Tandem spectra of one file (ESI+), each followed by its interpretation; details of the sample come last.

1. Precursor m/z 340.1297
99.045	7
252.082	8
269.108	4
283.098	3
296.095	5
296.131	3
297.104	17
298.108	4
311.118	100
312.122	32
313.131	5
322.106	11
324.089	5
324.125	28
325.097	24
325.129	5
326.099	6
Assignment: Ion formula probably C18H18N3O4+. Some main peaks are unassigned, so the spectrum may be mixed. RT 12.9 min.

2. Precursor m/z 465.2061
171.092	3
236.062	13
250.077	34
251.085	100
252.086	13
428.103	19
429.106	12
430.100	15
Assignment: Candidate ion formulas, none certain: C23H33N2O6S+ (69% of fragment height). RT 12.9 min.

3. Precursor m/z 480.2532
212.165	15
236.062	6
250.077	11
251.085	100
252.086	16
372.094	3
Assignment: Candidate ion formulas, none certain: C24H38N3O5S+ (84% of fragment height). RT 12.9 min.

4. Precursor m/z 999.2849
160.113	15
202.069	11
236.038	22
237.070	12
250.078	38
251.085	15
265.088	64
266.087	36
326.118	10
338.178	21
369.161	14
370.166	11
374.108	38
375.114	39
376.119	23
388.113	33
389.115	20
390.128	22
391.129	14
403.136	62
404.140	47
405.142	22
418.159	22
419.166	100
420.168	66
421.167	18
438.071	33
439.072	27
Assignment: Low-mass fragments fit 160.113 C11H14N+. RT 12.9 min.

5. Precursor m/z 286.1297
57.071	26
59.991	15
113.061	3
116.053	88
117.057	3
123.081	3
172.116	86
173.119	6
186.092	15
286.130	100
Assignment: Low-mass fragments fit 57.071 C4H9+. Candidate ion formulas, none certain: C14H24NOS2+ (74% of fragment height). RT 13.0 min.

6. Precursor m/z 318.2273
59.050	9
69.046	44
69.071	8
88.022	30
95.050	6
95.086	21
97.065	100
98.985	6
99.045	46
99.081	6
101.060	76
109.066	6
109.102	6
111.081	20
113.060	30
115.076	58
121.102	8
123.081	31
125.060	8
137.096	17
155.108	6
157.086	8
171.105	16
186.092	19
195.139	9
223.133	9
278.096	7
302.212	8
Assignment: Ion formula probably C16H32NO5+. RT 12.9 min.
Peaks: 223.133 = C13H19O3+ (C3H13NO2 lost); 157.086 = C8H13O3+; 155.108 = C9H15O2+; 137.096 = C9H13O+; 125.060 = C7H9O2+; 123.081 = C8H11O+; 121.102 = C9H13+; 115.076 = C6H11O2+; 113.060 = C6H9O2+; 111.081 = C7H11O+; 109.102 = C8H13+; 109.066 = C7H9O+; 101.060 = C5H9O2+; 99.081 = C6H11O+; 99.045 = C5H7O2+; 97.065 = C6H9O+; 95.086 = C7H11+; 95.050 = C6H7O+; 69.071 = C5H9+; 59.050 = C3H7O+

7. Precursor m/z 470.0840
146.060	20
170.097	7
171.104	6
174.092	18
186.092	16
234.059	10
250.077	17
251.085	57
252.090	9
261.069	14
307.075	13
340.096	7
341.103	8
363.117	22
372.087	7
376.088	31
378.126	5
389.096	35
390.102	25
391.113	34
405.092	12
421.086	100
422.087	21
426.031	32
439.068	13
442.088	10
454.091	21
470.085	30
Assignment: Reads as metal adduct ion. RT 13.0 min.

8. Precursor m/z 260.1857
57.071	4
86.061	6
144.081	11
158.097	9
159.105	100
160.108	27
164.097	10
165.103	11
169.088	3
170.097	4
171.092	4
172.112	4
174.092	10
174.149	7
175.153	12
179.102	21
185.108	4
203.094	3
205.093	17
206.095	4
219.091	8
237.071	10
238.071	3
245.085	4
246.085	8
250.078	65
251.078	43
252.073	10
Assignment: Low-mass fragments fit 86.061 C4H8NO+. RT 12.9 min.

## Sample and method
Source given for the study: environmental samples
Sample metadata: method: amino acid targeted analysis; material: fracking fluid
Title: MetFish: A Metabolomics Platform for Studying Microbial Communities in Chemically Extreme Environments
